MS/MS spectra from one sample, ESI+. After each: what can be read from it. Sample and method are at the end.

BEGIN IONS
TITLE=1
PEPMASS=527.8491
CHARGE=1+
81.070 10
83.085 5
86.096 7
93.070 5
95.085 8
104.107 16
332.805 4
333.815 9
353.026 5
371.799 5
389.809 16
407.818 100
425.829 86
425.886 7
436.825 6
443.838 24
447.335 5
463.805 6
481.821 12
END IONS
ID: Likely inorganic or metal-containing ion. Observed at 1109 s.

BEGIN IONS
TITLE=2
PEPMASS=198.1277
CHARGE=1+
55.054 12 C4H7+ (C10H9N lost)
60.044 7
69.070 8 C5H9+ (C9H7N lost)
91.054 7 C7H7+ (C7H9N lost)
93.070 8 C7H9+ (C7H7N lost)
96.044 13
110.060 10
174.090 6
182.096 15 C13H12N+ (CH4 lost)
183.104 8 C13H13N+•
198.128 100 C14H16N+ precursor
END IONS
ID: Tentative composition C14H16N+. Observed at 1086 s.

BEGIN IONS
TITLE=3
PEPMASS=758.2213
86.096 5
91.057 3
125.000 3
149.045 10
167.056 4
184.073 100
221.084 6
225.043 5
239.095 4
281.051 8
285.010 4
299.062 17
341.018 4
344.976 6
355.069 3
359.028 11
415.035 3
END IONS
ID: Likely siloxane background ion. Observed at 1107 s.

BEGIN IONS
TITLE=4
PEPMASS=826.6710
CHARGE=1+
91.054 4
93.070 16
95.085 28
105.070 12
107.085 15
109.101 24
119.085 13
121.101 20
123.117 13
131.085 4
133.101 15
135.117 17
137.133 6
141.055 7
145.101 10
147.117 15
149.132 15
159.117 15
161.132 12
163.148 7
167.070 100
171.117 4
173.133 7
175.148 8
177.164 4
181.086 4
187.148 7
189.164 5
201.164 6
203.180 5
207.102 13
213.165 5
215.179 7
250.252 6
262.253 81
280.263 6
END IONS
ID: Fragments with one fitting formula: 173.133 C13H17+, 167.070 C9H11O3+, 163.148 C12H19+, 161.132 C12H17+, 159.117 C12H15+, 149.132 C11H17+, 147.117 C11H15+, 145.101 C11H13+, 141.055 C7H9O3+, 137.133 C10H17+, 135.117 C10H15+, 133.101 C10H13+, 123.117 C9H15+, 121.101 C9H13+, 119.085 C9H11+, 109.101 C8H13+, 107.085 C8H11+, 105.070 C8H9+, 95.085 C7H11+, 93.070 C7H9+. Observed at 1103 s.

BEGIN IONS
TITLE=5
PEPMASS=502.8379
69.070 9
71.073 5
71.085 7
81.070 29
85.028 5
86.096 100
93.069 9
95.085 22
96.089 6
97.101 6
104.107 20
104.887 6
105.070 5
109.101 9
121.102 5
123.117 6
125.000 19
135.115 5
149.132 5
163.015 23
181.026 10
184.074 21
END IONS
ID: Fragments with one fitting formula: 149.132 C11H17+, 123.117 C9H15+, 109.101 C8H13+, 105.070 C8H9+, 104.107 C5H14NO+, 97.101 C7H13+, 95.085 C7H11+, 93.069 C7H9+, 86.096 C5H12N+, 85.028 C4H5O2+, 81.070 C6H9+, 71.085 C5H11+, 69.070 C5H9+. Observed at 1109 s.

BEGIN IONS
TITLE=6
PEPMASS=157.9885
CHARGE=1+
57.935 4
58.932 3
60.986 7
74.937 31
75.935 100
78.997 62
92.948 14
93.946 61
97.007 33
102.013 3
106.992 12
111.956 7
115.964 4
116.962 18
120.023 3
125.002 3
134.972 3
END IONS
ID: Likely inorganic or metal-containing ion. Observed at 1109 s.

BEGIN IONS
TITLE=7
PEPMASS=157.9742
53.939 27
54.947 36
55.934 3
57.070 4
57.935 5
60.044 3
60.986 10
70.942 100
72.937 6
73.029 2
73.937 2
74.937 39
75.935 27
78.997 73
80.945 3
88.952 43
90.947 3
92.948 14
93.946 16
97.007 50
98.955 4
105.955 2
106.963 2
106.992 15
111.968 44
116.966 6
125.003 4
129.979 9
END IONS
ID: Likely inorganic or metal-containing ion. Observed at 1131 s.

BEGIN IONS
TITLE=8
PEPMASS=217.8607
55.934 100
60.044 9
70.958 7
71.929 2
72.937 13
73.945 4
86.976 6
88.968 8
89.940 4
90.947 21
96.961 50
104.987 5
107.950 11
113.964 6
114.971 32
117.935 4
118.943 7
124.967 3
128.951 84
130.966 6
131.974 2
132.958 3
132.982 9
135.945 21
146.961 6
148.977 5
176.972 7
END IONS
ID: Likely inorganic or metal-containing ion. Observed at 1125 s.

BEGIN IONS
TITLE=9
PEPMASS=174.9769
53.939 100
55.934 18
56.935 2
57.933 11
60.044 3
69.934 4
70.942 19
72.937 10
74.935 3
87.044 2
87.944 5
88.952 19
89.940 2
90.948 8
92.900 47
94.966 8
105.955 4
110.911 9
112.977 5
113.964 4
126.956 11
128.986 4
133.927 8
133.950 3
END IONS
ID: Likely inorganic or metal-containing ion. Observed at 1131 s.

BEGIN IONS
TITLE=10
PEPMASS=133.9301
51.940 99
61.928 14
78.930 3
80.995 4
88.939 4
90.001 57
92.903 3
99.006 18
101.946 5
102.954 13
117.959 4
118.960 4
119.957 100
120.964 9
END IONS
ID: Likely inorganic or metal-containing ion. Observed at 1109 s.

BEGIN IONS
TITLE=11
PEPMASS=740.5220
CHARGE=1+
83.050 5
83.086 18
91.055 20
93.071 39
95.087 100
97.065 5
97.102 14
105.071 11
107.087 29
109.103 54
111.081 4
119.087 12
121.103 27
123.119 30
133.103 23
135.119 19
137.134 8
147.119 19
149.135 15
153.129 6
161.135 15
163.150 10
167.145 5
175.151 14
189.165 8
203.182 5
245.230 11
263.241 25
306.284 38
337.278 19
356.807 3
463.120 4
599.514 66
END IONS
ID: Composition C41H75NO8P+; not identified further. Observed at 1109 s.

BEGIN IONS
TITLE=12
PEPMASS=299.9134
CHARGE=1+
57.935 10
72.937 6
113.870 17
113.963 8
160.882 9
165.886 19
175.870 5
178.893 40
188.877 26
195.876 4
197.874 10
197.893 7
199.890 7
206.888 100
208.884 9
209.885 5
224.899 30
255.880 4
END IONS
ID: Likely inorganic or metal-containing ion. Observed at 1126 s.

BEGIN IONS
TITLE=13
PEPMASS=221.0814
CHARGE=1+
55.934 43
56.942 25
72.937 57
79.054 6 C6H7+ (C6H6O4 lost)
90.947 32
91.054 16 C7H7+ (C5H6O4 lost)
102.047 11 C8H6+•
105.070 8 C8H9+ (C4H4O4 lost)
107.049 13 C7H7O+ (C5H6O3 lost)
113.964 100
119.049 21 C8H7O+ (C4H6O3 lost)
121.064 6 C8H9O+ (C4H4O3 lost)
122.072 7
130.041 12 C9H6O+•
131.049 11 C9H7O+ (C3H6O3 lost)
131.974 8
132.057 11 C9H8O+•
133.064 7 C9H9O+ (C3H4O3 lost)
135.044 31 C8H7O2+ (C4H6O2 lost)
141.959 7
147.044 61 C9H7O2+ (C3H6O2 lost)
149.059 8 C9H9O2+ (C3H4O2 lost)
160.053 9
161.059 7 C10H9O2+ (C2H4O2 lost)
162.068 22 C10H10O2+•
163.039 54 C9H7O3+ (C3H6O lost)
163.074 8 C10H11O2+ (C2H2O2 lost)
175.039 18 C10H7O3+ (C2H6O lost)
176.047 6
177.055 8
178.063 24 C10H10O3+•
190.062 24 C11H10O3+•
191.035 8 C10H7O4+ (C2H6 lost)
193.087 10 C11H13O3+ (CO lost)
197.892 7
216.827 6
END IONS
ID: Composition C12H13O4+; not identified further. Possibly formed in the source. Observed at 1124 s.

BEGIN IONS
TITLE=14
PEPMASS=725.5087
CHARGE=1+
83.086 5 C6H11+
85.102 4
95.081 3
95.087 13
97.102 5 C7H13+
109.103 8
111.118 3
121.102 4
123.117 4 C9H15+
135.118 5
148.999 100
149.134 4
236.772 3
443.262 4
469.276 8
502.893 3
577.529 14
599.511 11
617.524 4 C36H74O5P+ (C3HNaO3 lost)
END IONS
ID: C39H75NaO8P+; most likely C39H75O8P as [M+Na]+. No structure assigned. Observed at 1106 s.
Possible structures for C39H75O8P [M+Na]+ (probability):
  0.19 1-palmitoyl-2-oleoyl-glycero-3-phosphoethanol, CCCCCCCCC=CCCCCCCCC(=O)OC(COC(=O)CCCCCCCCCCCCCCC)COP(=O)(O)OCC
  0.09 CCCCCC=CCCCCCCCCCCC(=O)OC(COC(=O)CCCCCCCCCCCCCCC)COP(=O)(O)OCC
  0.07 CCCCCCCCC=CCCCCCCCC(=O)OCC(COP(=O)(O)OCC)OC(=O)CCCCCCCCCCCCCCC
  0.05 CCCCCCCCC=CCCCCCCCC(=O)OC(COC(=O)CCCCCCCCCCCCCCC)COP(=O)(O)CCO
  0.05 CCCCCCCCCC=CCCCCCCCCCC(=O)OC(COC(=O)CCCCCCCCCCCC)COP(=O)(O)OCC
  0.55 something else

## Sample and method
Organism: Piper
MS platform: Orbitrap ID-X
Study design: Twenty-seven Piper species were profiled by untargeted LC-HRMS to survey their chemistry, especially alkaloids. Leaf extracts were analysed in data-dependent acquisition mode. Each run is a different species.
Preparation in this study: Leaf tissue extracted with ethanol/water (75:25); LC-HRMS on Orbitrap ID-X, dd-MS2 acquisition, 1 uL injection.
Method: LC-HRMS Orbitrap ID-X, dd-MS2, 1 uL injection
Extract: ethanol/water 75:25
Material: leaf
Dataset: Piper Plants LC-HRMS Screening
Accession: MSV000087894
